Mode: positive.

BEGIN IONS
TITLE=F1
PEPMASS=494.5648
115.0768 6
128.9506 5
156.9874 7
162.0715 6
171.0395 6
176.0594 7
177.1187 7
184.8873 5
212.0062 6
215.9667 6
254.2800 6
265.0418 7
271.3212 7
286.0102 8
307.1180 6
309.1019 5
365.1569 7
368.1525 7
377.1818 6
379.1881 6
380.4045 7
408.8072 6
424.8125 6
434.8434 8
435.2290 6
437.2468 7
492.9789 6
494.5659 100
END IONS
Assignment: Ion formula probably C34H72N+. A better scan would help confirm this. tR 11.8 min.

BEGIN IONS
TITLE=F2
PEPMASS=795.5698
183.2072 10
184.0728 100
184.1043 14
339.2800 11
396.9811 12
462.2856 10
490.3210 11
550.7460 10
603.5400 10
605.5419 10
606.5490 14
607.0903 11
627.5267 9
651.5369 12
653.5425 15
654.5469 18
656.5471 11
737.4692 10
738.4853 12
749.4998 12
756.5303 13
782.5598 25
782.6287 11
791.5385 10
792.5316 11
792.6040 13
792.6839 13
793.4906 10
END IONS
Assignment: Ion formula probably C45H81NO8P+. The selected precursor is its M+1 isotope peak. tR 8.6 min.

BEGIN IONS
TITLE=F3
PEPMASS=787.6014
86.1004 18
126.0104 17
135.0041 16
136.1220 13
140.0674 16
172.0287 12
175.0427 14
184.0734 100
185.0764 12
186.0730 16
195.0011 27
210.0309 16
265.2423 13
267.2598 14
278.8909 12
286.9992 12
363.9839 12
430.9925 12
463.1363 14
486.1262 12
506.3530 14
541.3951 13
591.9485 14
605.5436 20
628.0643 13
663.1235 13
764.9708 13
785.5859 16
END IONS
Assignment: Ion formula probably C44H85NO8P+. The selected precursor is its M+1 isotope peak. tR 6.4 min.

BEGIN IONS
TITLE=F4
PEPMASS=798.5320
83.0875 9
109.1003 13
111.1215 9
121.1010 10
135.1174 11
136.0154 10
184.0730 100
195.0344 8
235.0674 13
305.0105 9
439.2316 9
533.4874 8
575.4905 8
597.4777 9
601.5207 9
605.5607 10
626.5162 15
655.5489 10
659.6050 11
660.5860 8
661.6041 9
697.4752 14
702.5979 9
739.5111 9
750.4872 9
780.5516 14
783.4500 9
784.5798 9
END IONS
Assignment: Low-mass fragments fit 135.1174 C10H15+, 121.1010 C9H13+. tR 8.3 min.

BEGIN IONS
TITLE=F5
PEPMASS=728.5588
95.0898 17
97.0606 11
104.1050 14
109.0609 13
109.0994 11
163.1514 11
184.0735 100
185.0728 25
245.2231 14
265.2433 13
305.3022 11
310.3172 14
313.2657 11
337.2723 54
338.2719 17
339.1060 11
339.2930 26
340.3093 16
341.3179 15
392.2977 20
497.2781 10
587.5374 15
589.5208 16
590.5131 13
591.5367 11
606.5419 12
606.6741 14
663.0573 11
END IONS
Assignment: Ion formula probably C41H79NO7P+. A better scan would help confirm this. tR 8.6 min.
Fragment ions: 606.5419 = C38H72NO4+; 591.5367 = C38H71O4+; 590.5131 = C37H68NO4+; 589.5208 = C38H69O4+; 587.5374 = C39H71O3+; 341.3179 = C25H41+; 337.2723 = C21H37O3+; 109.0994 = C8H13+

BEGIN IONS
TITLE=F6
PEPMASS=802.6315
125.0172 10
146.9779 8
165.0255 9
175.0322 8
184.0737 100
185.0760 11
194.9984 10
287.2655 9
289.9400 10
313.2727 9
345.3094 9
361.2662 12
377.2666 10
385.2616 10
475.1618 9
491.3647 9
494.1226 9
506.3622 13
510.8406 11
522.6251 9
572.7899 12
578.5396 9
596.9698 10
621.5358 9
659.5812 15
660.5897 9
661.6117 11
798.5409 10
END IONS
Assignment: Ion formula probably C45H89NO8P+. Class: Glycerophospholipids. tR 7.9 min.
Fragment ions: 661.6117 = C43H81O4+; 660.5897 = C42H78NO4+; 621.5358 = C39H74O3P+; 506.3622 = C26H53NO6P+; 377.2666 = C23H37O4+; 313.2727 = C19H37O3+

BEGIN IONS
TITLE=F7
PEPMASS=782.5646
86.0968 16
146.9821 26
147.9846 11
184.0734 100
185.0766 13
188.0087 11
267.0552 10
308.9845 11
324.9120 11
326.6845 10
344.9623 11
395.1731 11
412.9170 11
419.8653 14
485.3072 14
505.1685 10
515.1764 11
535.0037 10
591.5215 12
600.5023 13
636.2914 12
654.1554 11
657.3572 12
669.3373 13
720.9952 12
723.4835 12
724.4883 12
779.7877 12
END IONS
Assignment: A weak lead: PC 36:4, C44H80NO8P, [M+H]+. tR 6.6 min.

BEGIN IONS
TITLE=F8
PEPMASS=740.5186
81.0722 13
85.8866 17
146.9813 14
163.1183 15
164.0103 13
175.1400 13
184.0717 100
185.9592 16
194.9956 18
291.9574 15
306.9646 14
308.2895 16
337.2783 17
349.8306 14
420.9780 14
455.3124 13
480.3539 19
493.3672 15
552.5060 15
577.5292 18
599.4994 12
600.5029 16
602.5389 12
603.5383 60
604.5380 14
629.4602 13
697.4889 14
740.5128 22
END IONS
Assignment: Ion formula probably C41H75NO8P+. tR 8.0 min.

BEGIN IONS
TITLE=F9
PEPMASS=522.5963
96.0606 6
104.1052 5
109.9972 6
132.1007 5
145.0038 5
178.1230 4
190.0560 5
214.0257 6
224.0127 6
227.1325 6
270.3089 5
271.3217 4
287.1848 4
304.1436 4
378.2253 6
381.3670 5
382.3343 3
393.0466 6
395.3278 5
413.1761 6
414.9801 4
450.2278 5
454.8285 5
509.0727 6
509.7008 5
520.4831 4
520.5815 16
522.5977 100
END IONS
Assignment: Ion formula probably C36H76N+. tR 9.2 min.

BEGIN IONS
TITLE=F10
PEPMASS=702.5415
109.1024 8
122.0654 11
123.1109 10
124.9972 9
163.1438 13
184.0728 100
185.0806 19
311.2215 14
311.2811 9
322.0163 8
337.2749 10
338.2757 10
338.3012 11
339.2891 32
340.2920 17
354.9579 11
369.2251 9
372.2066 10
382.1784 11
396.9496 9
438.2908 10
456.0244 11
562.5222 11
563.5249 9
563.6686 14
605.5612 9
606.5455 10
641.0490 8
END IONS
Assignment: Ion formula probably C39H77NO7P+. Class: Glycerophospholipids. tR 8.2 min.
Fragment ions: 606.5455 = C38H72NO4+ loss of CH5O3P; 339.2891 = C21H39O3+; 338.3012 = C21H40NO2+; 311.2215 = C18H31O4+

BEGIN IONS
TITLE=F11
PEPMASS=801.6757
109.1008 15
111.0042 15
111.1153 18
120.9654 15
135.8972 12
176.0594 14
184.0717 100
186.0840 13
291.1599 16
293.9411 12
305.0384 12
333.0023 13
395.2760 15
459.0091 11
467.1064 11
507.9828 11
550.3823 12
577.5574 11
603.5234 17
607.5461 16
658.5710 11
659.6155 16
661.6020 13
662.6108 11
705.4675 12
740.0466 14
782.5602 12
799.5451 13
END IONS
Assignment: Low-mass fragments fit 111.1153 C8H15+, 109.1008 C8H13+. tR 7.6 min.

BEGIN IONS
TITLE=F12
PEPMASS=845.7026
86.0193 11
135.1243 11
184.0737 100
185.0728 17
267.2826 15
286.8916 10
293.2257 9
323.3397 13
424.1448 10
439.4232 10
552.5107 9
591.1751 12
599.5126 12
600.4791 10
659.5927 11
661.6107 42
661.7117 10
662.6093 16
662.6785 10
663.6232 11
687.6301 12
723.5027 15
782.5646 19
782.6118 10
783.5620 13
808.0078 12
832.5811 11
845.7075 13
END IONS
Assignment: A weak lead: PC O-40:2, C48H94NO7P, [M+NH4]+. A better scan would help confirm this. tR 7.9 min.
Fragment ions: 845.7075 = precursor; 687.6301 = C45H83O4+; 662.6785 = C44H88NO2+; 662.6093 = C42H80NO4+; 599.5126 = C36H72O4P+; 439.4232 = C27H55N2O2+; 323.3397 = C21H43N2+; 293.2257 = C22H29+

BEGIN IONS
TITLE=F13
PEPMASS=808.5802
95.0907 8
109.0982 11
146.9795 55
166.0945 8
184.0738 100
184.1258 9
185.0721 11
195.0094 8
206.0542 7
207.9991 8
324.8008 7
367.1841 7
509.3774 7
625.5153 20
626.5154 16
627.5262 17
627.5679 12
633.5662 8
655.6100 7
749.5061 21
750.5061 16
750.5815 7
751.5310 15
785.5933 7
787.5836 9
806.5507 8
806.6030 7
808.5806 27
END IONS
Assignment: Ion formula probably C44H84NNaO8P+. Class: Glycerophospholipids. tR 10.1 min.
Fragment ions: 808.5806 = precursor; 750.5061 = C40H74NNaO8P+ loss of C4H10; 749.5061 = C41H75NaO8P+ loss of C3H9N; 655.6100 = C41H84O3P+; 206.0542 = C5H14NNaO4P+

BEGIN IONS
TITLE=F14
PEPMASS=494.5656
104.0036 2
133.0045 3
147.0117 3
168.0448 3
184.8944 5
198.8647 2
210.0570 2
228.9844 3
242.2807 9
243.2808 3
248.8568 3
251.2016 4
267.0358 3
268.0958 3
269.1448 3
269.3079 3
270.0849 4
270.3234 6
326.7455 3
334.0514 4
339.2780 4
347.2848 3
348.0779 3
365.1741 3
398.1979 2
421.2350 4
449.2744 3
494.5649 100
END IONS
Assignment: Ion formula probably C34H72N+. tR 10.7 min.

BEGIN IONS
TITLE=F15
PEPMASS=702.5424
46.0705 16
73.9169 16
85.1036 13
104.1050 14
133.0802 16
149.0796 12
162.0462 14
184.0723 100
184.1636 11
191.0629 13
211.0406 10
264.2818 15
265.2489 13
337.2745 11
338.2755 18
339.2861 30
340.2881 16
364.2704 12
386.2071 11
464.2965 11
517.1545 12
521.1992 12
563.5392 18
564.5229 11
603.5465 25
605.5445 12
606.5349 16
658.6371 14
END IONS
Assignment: Ion formula probably C39H77NO7P+. Class: Glycerophospholipids. tR 8.6 min.
Fragment ions: 605.5445 = C39H73O4+ loss of H4NO3P; 603.5465 = C36H76O4P+ loss of C3HNO3; 563.5392 = C37H71O3+; 339.2861 = C21H39O3+; 337.2745 = C21H37O3+; 149.0796 = C6H13O4+

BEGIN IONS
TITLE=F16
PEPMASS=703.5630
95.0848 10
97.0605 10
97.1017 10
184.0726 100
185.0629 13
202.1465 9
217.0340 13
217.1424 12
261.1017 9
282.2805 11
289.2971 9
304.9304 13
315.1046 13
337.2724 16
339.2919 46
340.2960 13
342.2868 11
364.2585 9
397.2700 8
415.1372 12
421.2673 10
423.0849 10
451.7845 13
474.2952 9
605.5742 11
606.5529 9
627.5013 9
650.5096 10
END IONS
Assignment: Low-mass fragments fit 97.1017 C7H13+. tR 8.0 min.

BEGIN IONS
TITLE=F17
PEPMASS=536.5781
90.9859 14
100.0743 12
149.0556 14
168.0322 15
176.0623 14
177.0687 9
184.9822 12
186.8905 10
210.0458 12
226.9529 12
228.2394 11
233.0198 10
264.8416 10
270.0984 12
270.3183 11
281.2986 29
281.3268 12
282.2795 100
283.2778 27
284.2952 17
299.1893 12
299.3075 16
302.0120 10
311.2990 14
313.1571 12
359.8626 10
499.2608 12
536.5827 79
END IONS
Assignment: Formula candidates: C36H74NO+ (30% of fragment height). tR 11.0 min.

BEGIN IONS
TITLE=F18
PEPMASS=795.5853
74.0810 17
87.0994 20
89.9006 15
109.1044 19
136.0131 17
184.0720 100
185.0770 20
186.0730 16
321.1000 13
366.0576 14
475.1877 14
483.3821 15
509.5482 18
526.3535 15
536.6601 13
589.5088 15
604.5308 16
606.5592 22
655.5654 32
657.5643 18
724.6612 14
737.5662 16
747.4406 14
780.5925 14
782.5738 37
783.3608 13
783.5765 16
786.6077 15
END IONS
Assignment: Ion formula probably C41H84N2O10P+. tR 9.4 min.
Fragment ions: 737.5662 = C40H82O9P+ loss of CH2N2O; 606.5592 = C35H77NO4P+; 604.5308 = C38H70NO4+

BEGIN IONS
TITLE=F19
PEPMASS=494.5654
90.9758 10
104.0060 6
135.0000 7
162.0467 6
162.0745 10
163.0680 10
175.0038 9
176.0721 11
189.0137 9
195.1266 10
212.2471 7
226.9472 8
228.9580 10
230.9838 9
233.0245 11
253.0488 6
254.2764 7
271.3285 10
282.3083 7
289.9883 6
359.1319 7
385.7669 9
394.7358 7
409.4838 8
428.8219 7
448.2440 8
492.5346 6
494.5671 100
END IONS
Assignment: Ion formula probably C34H72N+. tR 12.2 min.

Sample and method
MS platform: maXis
Run type: blank
Data set: 3D WinCF Tubes
Repository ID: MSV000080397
